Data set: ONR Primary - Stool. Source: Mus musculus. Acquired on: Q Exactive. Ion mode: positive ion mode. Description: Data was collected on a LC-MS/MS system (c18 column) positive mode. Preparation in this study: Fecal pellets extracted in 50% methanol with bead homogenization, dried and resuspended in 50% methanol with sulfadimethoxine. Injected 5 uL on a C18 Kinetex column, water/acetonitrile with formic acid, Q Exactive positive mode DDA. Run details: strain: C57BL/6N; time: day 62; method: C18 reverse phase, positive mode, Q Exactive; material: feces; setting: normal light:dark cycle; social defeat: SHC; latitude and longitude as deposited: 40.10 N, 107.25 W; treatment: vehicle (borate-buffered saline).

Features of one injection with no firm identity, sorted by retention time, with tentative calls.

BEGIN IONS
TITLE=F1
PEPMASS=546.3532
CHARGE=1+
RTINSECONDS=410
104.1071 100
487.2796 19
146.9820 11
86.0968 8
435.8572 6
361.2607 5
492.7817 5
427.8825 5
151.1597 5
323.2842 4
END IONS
Tentatively the lipid LPC 18:0 (C26H54NO7P, [M+Na]+). (p = 0.61).
Assigned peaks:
  487.2796 C23H45NaO7P+ (C3H9N lost)
  146.9820 C2H5NaO4P+
  104.1071 C5H14NO+
  86.0968 C5H12N+

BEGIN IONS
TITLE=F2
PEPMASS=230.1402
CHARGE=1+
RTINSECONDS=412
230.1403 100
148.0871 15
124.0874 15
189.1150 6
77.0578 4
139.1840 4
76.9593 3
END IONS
Best ion formula, uncertain: C12H16N5+. This scan alone may not settle the call. (p = 0.90).
Assigned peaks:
  230.1403 C12H16N5+ (precursor)
  148.0871 C8H10N3+ (C4H6N2 lost)
  124.0874 C6H10N3+ (C6H6N2 lost)

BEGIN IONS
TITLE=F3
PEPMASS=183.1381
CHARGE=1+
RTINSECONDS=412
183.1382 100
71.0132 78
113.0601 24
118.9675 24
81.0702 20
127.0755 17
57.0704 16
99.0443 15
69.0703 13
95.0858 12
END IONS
Ion C11H19O2+, likely [M+H]+ of C11H18O2; structure open. (p = 0.88).
Ranked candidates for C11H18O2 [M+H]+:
  0.06 2-hexyl-2,3-dihydropyran-4-one, CCCCCCC1CC(=O)C=CO1
  0.04 4-hexyl-3-hydroxycyclopent-2-en-1-one, CCCCCCC1CC(=O)C=C1O
  0.90 other
Assigned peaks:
  183.1382 C11H19O2+ (precursor)
  127.0755 C7H11O2+ (C4H8 lost)
  113.0601 C6H9O2+ (C5H10 lost)
  99.0443 C5H7O2+ (C6H12 lost)
  95.0858 C7H11+ (C4H8O2 lost)
  81.0702 C6H9+ (C5H10O2 lost)
  71.0132 C3H3O2+ (C8H16 lost)
  69.0703 C5H9+ (C6H10O2 lost)
  57.0704 C4H9+ (C7H10O2 lost)

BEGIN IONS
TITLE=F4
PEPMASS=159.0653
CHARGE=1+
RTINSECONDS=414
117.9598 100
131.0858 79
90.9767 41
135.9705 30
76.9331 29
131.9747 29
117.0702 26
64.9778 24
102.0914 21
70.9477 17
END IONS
Reads as inorganic or metal-containing ion. This scan alone may not settle the call. (p = 0.78)

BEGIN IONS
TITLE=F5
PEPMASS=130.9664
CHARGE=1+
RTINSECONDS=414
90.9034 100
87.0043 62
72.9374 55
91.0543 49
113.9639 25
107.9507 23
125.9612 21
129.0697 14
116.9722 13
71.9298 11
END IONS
Reads as inorganic or metal-containing ion. (p = 0.80)

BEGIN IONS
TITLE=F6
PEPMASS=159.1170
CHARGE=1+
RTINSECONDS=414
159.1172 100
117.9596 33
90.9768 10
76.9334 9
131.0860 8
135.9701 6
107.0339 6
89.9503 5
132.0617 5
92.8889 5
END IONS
The ion is C12H15+. This scan alone may not settle the call.

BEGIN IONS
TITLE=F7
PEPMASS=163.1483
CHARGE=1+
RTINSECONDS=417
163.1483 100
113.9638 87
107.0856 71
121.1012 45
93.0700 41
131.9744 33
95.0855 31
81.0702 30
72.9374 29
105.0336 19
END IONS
The ion is C12H19+. Possibly formed in the source. (p = 0.99).
Assigned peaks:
  163.1483 C12H19+ (precursor)
  121.1012 C9H13+ (C3H6 lost)
  107.0856 C8H11+ (C4H8 lost)
  95.0855 C7H11+ (C5H8 lost)
  93.0700 C7H9+ (C5H10 lost)
  81.0702 C6H9+ (C6H10 lost)

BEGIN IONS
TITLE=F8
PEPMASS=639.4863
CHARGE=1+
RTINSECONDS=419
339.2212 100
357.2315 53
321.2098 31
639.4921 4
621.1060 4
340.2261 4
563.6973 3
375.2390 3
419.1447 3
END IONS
Candidate ion formulas, none certain: C34H73O6P2+ (72% of fragment height); C36H68N2O5P+ (68% of fragment height).

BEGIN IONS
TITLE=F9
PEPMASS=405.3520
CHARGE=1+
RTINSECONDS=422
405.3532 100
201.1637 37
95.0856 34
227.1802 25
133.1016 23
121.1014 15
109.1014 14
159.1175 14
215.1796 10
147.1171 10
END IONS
Ion C30H45+, likely [M+H-2H2O]+ of C30H48O2; structure open. (p = 0.81).
Assigned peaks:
  405.3532 C30H45+ (precursor)
  227.1802 C17H23+ (C13H22 lost)
  215.1796 C16H23+ (C14H22 lost)
  201.1637 C15H21+
  159.1175 C12H15+
  147.1171 C11H15+
  133.1016 C10H13+
  121.1014 C9H13+
  109.1014 C8H13+
  95.0856 C7H11+

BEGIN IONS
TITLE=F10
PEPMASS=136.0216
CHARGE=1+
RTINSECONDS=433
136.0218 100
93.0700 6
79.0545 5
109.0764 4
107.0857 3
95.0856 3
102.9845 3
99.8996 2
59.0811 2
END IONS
Reads as inorganic or metal-containing ion. This scan alone may not settle the call. (p = 0.78)

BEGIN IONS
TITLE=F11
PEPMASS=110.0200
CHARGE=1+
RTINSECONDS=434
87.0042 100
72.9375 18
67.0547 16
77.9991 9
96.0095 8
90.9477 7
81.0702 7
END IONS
Not annotated.

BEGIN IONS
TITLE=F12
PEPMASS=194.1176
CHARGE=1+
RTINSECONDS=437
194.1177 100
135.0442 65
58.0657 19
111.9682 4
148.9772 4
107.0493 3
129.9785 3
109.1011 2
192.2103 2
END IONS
Tentatively (4-carboxyphenyl)methyl-trimethylazanium, C[N+](C)(C)Cc1ccc(C(=O)O)cc1 (C11H16NO2, [M]+). (p = 0.58).
Ranked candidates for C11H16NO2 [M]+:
  0.58 (4-carboxyphenyl)methyl-trimethylazanium, C[N+](C)(C)Cc1ccc(C(=O)O)cc1
  0.06 (3-carboxyphenyl)methyl-trimethylazanium, C[N+](C)(C)Cc1cccc(C(=O)O)c1
  0.36 other
Assigned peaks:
  194.1177 C11H16NO2+ (precursor)
  135.0442 C8H7O2+ (C3H9N lost)
  107.0493 C7H7O+ (C4H9NO lost)
  58.0657 C3H8N+ (C8H8O2 lost)

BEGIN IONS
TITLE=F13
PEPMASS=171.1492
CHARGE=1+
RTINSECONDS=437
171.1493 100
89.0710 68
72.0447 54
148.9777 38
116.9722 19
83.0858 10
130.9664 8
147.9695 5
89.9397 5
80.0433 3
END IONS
Tentatively 3-Cyclohexyl-1,1-dimethylurea, CN(C)C(=O)NC1CCCCC1 (C9H18N2O, [M+H]+). (p = 0.58).
Ranked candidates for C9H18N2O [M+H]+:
  0.58 3-Cyclohexyl-1,1-dimethylurea, CN(C)C(=O)NC1CCCCC1
  0.42 other
Assigned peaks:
  171.1493 C9H19N2O+ (precursor)
  89.0710 C3H9N2O+ (C6H10 lost)
  83.0858 C6H11+ (C3H8N2O lost)
  72.0447 C3H6NO+ (C6H13N lost)

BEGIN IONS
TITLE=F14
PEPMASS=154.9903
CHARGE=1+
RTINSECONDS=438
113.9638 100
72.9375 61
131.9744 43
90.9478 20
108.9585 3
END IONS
Reads as inorganic or metal-containing ion. (p = 0.80)

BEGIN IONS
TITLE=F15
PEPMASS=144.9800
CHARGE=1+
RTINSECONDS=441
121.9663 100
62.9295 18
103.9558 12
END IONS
Reads as inorganic or metal-containing ion. This scan alone may not settle the call. (p = 0.78)
